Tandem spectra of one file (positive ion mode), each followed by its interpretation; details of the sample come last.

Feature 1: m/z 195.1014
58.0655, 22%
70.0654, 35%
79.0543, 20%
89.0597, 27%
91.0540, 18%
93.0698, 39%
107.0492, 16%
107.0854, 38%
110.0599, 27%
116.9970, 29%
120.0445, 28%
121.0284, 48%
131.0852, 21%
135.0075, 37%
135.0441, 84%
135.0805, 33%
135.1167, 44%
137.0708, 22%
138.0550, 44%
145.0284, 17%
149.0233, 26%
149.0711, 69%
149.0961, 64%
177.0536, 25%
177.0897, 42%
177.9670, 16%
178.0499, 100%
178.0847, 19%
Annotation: Mass differences fit CH2O2 to 149.0961, C2H4O2 to 135.0805, CH2O2 + H2O to 131.0852. Low-mass fragments fit 149.0961 C10H13O+, 138.0550 C7H8NO2+, 137.0708 C7H9N2O+, 135.1167 C10H15+, 135.0805 C9H11O+, 131.0852 C10H11+, 107.0854 C8H11+, 107.0492 C7H7O+, 93.0698 C7H9+, 91.0540 C7H7+, 89.0597 C4H9O2+, 79.0543 C6H7+, 70.0654 C4H8N+, 58.0655 C3H8N+. Commonly read as 91.0540 (benzyl or tropylium), 89.0597 (polyethylene glycol unit), 70.0654 (proline immonium), though other structures fit. Formula: undetermined. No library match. Eluted at 2.1 min.

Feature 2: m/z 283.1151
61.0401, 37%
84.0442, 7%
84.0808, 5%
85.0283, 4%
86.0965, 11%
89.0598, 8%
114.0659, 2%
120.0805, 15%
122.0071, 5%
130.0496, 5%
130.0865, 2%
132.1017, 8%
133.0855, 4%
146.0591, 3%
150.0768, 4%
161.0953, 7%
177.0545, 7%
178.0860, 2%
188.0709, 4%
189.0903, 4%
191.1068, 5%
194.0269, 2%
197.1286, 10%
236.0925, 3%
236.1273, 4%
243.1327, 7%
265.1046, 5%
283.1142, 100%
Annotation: Mass differences fit H2O to 265.1046. Low-mass fragments fit 130.0865 C6H12NO2+, 130.0496 C5H8NO3+, 120.0805 C8H10N+, 114.0659 C4H8N3O+, 89.0598 C4H9O2+, 86.0965 C5H12N+, 85.0283 C4H5O2+, 84.0808 C5H10N+, 84.0442 C4H6NO+. Commonly read as 120.0805 (phenylalanine immonium), 89.0598 (polyethylene glycol unit), 86.0965 (leucine or isoleucine immonium), though other structures fit. Formula candidates: C10H15N6O4+, score 0.17. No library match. Eluted at 2.2 min.

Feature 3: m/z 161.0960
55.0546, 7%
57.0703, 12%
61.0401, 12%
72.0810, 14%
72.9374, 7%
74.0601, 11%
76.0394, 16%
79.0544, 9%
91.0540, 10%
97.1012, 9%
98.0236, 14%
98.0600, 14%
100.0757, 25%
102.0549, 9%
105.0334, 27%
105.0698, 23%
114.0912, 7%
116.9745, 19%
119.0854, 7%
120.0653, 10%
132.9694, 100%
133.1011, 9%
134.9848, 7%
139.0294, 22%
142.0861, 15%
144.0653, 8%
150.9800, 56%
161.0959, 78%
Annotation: Tentative composition C11H13O+. Much of the strong signal is not assigned to this ion. Eluted at 2.2 min.

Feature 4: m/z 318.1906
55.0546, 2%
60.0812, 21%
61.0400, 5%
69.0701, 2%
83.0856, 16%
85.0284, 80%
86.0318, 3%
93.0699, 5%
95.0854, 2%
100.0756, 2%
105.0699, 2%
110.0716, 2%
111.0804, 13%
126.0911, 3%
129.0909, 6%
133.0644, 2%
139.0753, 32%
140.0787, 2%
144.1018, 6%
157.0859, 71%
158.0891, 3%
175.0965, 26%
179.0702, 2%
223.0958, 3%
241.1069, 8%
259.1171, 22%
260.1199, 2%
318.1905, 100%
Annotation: A weak lead: CAR 8:1;O2, C15H27NO6, [M+H]+. (p = 0.53). Eluted at 2.2 min.
Annotated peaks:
60.0812 C3H10N+
83.0856 C6H11+
85.0284 C4H5O2+
93.0699 C7H9+
111.0804 C7H11O+
126.0911 C7H12NO+
129.0909 C7H13O2+
139.0753 C8H11O2+
144.1018 C7H14NO2+
157.0859 C8H13O3+
175.0965 C8H15O4+
241.1069 C12H17O5+
259.1171 C12H19O6+
318.1905 C15H28NO6+ (precursor)

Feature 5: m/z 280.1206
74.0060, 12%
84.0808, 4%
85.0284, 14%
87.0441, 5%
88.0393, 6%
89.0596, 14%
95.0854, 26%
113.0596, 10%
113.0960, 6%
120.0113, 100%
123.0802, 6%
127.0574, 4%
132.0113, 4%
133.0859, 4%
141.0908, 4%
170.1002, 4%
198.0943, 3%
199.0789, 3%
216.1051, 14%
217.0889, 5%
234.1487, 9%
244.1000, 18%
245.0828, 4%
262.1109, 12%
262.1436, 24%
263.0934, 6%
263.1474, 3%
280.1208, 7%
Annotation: Ion C11H22NO5S+, likely [M+H]+ of C11H21NO5S; structure open. (p = 0.88). Eluted at 2.2 min.
Chance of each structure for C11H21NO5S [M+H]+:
0.15 CCCCCC(O)C(SCC(N)C(=O)O)C(=O)O (in silico)
0.85 other
Annotated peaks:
74.0060 C2H4NS+
84.0808 C5H10N+
85.0284 C4H5O2+
87.0441 C4H7O2+
88.0393 C3H6NO2+
89.0596 C4H9O2+
95.0854 C7H11+
113.0596 C6H9O2+
113.0960 C7H13O+
120.0113 C3H6NO2S+
123.0802 C8H11O+
133.0859 C6H13O3+
216.1051 C10H18NO2S+
217.0889 C10H17O3S+
244.1000 C11H18NO3S+
262.1109 C11H20NO4S+
263.0934 C11H19O5S+
280.1208 C11H22NO5S+ (precursor)

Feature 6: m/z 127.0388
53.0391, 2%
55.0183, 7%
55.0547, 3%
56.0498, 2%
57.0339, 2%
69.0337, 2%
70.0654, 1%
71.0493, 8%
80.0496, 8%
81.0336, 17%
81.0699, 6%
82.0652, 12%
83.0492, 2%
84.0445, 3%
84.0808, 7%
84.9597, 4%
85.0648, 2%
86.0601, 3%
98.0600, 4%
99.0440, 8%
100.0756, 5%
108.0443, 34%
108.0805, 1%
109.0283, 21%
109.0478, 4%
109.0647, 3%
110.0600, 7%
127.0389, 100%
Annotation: Mass differences fit H2O to 109.0283, CO to 99.0440, CH2O2 to 81.0336. Low-mass fragments fit 109.0283 C6H5O2+, 99.0440 C5H7O2+, 81.0336 C5H5O+, 71.0493 C4H7O+, 69.0337 C4H5O+, 57.0339 C3H5O+, 55.0547 C4H7+, 55.0183 C3H3O+, 53.0391 C4H5+. Formula: undetermined. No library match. Eluted at 2.2 min.

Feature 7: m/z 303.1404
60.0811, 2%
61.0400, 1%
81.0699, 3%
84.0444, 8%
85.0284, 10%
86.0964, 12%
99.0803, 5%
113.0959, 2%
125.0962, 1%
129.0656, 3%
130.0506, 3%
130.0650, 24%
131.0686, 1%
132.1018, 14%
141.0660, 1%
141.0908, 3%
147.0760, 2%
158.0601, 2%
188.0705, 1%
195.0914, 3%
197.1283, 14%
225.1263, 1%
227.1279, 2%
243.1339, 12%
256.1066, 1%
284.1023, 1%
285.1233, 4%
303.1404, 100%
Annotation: Low-mass fragments fit 147.0760 C5H11N2O3+, 99.0803 C6H11O+, 86.0964 C5H12N+, 85.0284 C4H5O2+, 84.0444 C4H6NO+, 81.0699 C6H9+, 60.0811 C3H10N+. Commonly read as 86.0964 (leucine or isoleucine immonium), 85.0284 (the acylcarnitine marker), 84.0444 (glutamate or glutamine fragment), though other structures fit. Formula: undetermined. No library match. Eluted at 2.2 min.

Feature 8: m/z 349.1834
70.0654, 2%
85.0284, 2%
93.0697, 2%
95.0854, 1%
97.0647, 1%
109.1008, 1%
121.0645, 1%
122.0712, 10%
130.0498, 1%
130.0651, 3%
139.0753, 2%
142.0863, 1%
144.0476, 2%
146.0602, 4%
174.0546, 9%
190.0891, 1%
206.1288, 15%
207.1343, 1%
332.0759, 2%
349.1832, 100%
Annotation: Low-mass fragments fit 130.0651 C9H8N+, 122.0712 C6H8N3+, 97.0647 C6H9O+, 93.0697 C7H9+, 85.0284 C4H5O2+, 70.0654 C4H8N+. Commonly read as 130.0651 (indole methylene), though other structures fit. Formula: undetermined. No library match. Eluted at 2.2 min.

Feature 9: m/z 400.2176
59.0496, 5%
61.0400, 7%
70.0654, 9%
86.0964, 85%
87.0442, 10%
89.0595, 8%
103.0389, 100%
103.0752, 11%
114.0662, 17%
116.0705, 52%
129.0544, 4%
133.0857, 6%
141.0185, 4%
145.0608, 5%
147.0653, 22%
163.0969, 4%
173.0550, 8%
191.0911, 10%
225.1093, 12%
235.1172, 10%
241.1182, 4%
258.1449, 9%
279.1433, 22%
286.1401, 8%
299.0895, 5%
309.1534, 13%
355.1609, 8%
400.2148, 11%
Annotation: Probably not a sample metabolite as such: magnesium adduct ion, MgC18H34NO7+. (p = 0.54). Eluted at 2.2 min.

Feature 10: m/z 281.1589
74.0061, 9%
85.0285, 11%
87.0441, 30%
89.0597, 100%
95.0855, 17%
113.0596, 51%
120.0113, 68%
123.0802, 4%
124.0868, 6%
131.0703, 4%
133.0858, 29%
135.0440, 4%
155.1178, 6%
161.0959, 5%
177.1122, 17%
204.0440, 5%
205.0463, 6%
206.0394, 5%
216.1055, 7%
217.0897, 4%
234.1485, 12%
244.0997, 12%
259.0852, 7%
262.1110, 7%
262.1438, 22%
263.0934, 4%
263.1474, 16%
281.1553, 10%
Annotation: Ion C12H25O7+, likely [M+H]+ of C12H24O7; structure open. (p = 0.79). Eluted at 2.2 min.
Chance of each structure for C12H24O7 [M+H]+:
0.11 OCCOC=COCCOCCOCCOCCO
0.05 1,4,7,10,13,16-hexaoxacyclooctadecan-2-ol, OC1COCCOCCOCCOCCOCCO1
0.84 other
Annotated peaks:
85.0285 C4H5O2+
87.0441 C4H7O2+
89.0597 C4H9O2+
95.0855 C7H11+
113.0596 C6H9O2+
123.0802 C8H11O+
131.0703 C6H11O3+
133.0858 C6H13O3+
135.0440 C8H7O2+
161.0959 C11H13O+
177.1122 C8H17O4+

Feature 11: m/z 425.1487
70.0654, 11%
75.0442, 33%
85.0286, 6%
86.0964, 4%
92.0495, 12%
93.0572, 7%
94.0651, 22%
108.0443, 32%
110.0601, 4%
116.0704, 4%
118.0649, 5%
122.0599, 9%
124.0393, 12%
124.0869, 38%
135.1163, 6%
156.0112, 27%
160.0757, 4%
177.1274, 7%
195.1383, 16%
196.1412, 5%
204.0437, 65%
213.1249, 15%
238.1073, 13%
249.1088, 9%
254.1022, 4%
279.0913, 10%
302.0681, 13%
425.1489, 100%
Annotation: Ion C18H25N4O6S+, likely [M+H]+ of C18H24N4O6S; structure open. (p = 0.89). Eluted at 2.2 min.
Chance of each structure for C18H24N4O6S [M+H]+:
0.21 Cc1cc(C)nc(NS(=O)(=O)c2ccc(NC3OC(C)C(O)C(O)C3O)cc2)n1 (in silico)
0.79 other
Annotated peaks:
70.0654 C4H8N+
75.0442 C3H7O2+
85.0286 C4H5O2+
86.0964 C5H12N+
92.0495 C6H6N+
93.0572 C6H7N+•
94.0651 C6H8N+
108.0443 C6H6NO+
110.0601 C6H8NO+
116.0704 C5H10NO2+
118.0649 C8H8N+
122.0599 C7H8NO+
124.0393 C6H6NO2+
124.0869 C6H10N3+
135.1163 C10H15+
156.0112 C6H6NO2S+
160.0757 C10H10NO+
177.1274 C12H17O+
195.1383 C12H19O2+
238.1073 C12H16NO4+
249.1088 C9H17N2O6+
254.1022 C12H16NO5+
279.0913 C12H15N4O2S+
302.0681 C12H16NO6S+
425.1489 C18H25N4O6S+ (precursor)

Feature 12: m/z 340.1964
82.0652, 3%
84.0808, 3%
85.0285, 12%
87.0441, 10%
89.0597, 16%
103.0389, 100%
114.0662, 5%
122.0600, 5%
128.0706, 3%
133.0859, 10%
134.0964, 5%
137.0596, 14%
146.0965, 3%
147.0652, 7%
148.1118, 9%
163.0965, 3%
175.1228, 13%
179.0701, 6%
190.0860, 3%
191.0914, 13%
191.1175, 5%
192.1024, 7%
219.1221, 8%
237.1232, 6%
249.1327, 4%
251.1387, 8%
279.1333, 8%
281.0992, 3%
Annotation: Tentatively 1,4,7,10,13,16,19-heptaoxacyclohenicosan-2-one, O=C1COCCOCCOCCOCCOCCOCCO1 (C14H26O8, [M+NH4]+). This scan alone may not settle the call. (p = 0.58). Eluted at 2.2 min.
Chance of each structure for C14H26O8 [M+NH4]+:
0.58 1,4,7,10,13,16,19-heptaoxacyclohenicosan-2-one, O=C1COCCOCCOCCOCCOCCOCCO1
0.42 other
Annotated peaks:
85.0285 C4H5O2+
87.0441 C4H7O2+
89.0597 C4H9O2+
103.0389 C4H7O3+
133.0859 C6H13O3+
137.0596 C8H9O2+
147.0652 C6H11O4+
179.0701 C10H11O3+
191.0914 C8H15O5+
192.1024 C11H14NO2+
219.1221 C10H19O5+
249.1327 C11H21O6+

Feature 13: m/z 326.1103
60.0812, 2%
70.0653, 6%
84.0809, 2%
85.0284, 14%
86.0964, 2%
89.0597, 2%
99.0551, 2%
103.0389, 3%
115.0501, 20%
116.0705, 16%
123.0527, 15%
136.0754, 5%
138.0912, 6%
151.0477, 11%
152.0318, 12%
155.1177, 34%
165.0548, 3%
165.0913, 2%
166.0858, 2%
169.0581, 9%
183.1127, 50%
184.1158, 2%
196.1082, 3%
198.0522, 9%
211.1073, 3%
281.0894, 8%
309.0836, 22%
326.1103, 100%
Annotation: Tentative composition C15H17N3NaO4+. (p = 0.56). Eluted at 2.2 min.
Chance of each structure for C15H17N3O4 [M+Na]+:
0.35 indol-3-ylacetylglutamine, NC(=O)CCC(NC(=O)Cc1c[nH]c2ccccc12)C(=O)O
0.65 other
Annotated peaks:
60.0812 C3H10N+
70.0653 C4H8N+
84.0809 C5H10N+
85.0284 C4H5O2+
86.0964 C5H12N+
103.0389 C4H7O3+
115.0501 C4H7N2O2+
116.0705 C5H10NO2+
123.0527 C4H8N2NaO+
136.0754 C8H10NO+
138.0912 C8H12NO+
151.0477 C5H8N2NaO2+
152.0318 C5H7NNaO3+
165.0548 C9H9O3+
165.0913 C10H13O2+
166.0858 C9H12NO2+
169.0581 C5H10N2NaO3+
183.1127 C9H15N2O2+
196.1082 C9H14N3O2+
198.0522 C10H9NNaO2+
211.1073 C10H15N2O3+
281.0894 C14H14N2NaO3+
309.0836 C15H14N2NaO4+
326.1103 C15H17N3NaO4+ (precursor)

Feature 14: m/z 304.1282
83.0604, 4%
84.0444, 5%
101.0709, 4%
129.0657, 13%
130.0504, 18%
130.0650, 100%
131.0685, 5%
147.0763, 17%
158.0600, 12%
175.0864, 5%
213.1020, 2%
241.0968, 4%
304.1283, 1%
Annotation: [M+H]+ of C15H17N3O4, probably indol-3-ylacetylglutamine, NC(=O)CCC(NC(=O)Cc1c[nH]c2ccccc12)C(=O)O. Likely class: Carboxylic acids and derivatives. (p = 0.72). Eluted at 2.3 min.
Chance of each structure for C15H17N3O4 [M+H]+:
0.72 indol-3-ylacetylglutamine, NC(=O)CCC(NC(=O)Cc1c[nH]c2ccccc12)C(=O)O
0.28 other
Annotated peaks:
84.0444 C4H6NO+
129.0657 C5H9N2O2+
130.0504 C5H8NO3+
130.0650 C9H8N+ indolylmethyl (quinolinium)
147.0763 C5H11N2O3+
158.0600 C10H8NO+
175.0864 C10H11N2O+
304.1283 C15H18N3O4+ (precursor)

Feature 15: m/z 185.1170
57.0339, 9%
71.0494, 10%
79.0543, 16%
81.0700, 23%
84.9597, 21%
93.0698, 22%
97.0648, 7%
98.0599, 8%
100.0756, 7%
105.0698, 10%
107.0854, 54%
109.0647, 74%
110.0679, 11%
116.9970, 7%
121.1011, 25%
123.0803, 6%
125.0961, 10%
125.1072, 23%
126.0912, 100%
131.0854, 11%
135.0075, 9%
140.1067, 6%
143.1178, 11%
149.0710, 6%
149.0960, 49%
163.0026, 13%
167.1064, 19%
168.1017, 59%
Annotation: Ion C10H17O3+, likely [M+H]+ of C10H16O3; structure open. (p = 0.81). Eluted at 2.3 min.
Annotated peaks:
57.0339 C3H5O+
71.0494 C4H7O+
79.0543 C6H7+
81.0700 C6H9+
93.0698 C7H9+
97.0648 C6H9O+
105.0698 C8H9+
107.0854 C8H11+
109.0647 C7H9O+
121.1011 C9H13+
123.0803 C8H11O+
125.0961 C8H13O+
131.0854 C10H11+
149.0960 C10H13O+
167.1064 C10H15O2+

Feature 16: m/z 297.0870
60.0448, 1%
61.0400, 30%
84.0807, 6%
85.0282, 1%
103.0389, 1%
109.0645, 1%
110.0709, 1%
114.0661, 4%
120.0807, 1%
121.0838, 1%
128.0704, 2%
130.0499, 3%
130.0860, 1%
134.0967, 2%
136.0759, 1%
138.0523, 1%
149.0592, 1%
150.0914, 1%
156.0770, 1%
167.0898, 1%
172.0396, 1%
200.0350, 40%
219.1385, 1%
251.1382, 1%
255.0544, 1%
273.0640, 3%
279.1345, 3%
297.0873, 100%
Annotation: Ion C11H18N2NaO4S+, likely [M+Na]+ of C11H18N2O4S; structure open. Likely class: Carboxylic acids and derivatives. Another ion of the same compound would help confirm this. (p = 0.88). Eluted at 2.3 min.
Annotated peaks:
84.0807 C5H10N+
128.0704 C6H10NO2+
130.0499 C5H8NO3+
134.0967 C9H12N+
200.0350 C6H11NNaO3S+
297.0873 C11H18N2NaO4S+ (precursor)

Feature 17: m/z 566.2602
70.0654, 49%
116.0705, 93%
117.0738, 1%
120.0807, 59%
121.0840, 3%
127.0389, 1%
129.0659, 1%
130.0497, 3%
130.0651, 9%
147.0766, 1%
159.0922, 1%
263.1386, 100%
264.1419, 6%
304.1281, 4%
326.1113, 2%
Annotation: Tentative composition C29H36N5O7+. (p = 0.77). Eluted at 2.3 min.
Annotated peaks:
70.0654 C4H8N+
116.0705 C5H10NO2+
120.0807 C8H10N+
130.0651 C9H8N+
263.1386 C14H19N2O3+

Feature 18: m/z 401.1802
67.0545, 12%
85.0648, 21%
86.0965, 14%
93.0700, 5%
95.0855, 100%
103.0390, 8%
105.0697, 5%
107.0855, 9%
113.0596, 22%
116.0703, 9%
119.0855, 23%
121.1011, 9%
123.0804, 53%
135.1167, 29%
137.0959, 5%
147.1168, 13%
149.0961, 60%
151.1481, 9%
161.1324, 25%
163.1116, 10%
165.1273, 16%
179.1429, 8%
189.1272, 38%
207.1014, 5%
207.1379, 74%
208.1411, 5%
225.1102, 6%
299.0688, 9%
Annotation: Low-mass fragments fit 165.1273 C11H17O+, 161.1324 C12H17+, 151.1481 C11H19+, 149.0961 C10H13O+, 147.1168 C11H15+, 135.1167 C10H15+, 123.0804 C8H11O+, 121.1011 C9H13+, 119.0855 C9H11+, 116.0703 C5H10NO2+, 113.0596 C6H9O2+, 107.0855 C8H11+, 103.0390 C4H7O3+, 95.0855 C7H11+, 93.0700 C7H9+, 86.0965 C5H12N+, 85.0648 C5H9O+, 67.0545 C5H7+. Formula: undetermined. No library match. Eluted at 2.3 min.

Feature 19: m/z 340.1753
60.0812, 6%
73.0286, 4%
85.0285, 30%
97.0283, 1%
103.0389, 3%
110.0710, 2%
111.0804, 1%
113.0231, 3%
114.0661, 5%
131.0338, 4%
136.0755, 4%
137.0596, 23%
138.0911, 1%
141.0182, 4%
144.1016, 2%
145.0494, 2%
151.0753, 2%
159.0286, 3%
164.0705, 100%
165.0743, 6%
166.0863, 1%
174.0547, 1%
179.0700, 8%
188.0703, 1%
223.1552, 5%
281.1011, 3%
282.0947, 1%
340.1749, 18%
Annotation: Ion C17H26NO6+, likely [M+H]+ of C17H25NO6; structure open. Likely class: Fatty Acyls. (p = 0.83). Eluted at 2.3 min.
Chance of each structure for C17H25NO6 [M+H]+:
0.16 COc1cc(CCC(=O)OC(CC(=O)[O-])C[N+](C)(C)C)ccc1O (in silico)
0.84 other
Annotated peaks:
60.0812 C3H10N+
85.0285 C4H5O2+
131.0338 C5H7O4+
136.0755 C8H10NO+
137.0596 C8H9O2+
141.0182 C6H5O4+
164.0705 C9H10NO2+
179.0700 C10H11O3+
340.1749 C17H26NO6+ (precursor)

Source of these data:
Source: Homo sapiens
Instrument: Q Exactive
This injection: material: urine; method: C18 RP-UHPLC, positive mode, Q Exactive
Study: IIN - Seed Urine Data
MassIVE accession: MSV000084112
